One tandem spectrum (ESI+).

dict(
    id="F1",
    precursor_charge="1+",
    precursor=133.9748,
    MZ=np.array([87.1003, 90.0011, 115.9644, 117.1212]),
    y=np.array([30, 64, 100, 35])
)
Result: Reads as inorganic or metal-containing ion. A better scan would help confirm this. Observed at 0.3 min. CE 30.

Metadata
Organism: Chryseobacterium timonianum
MS platform: Thermo Orbitrap Exploris 120
Sample metadata: strain: isolate G5; group: psychrophile; material: sterilized milk culture; treatment: psychrophilic isolate inoculated, 6.5 C for 10 days; method: positive ion mode; chromatography: Reversed phase; ACQUITY UPLC HSS T3 (150 x 2.1mm,1.8um)
Title: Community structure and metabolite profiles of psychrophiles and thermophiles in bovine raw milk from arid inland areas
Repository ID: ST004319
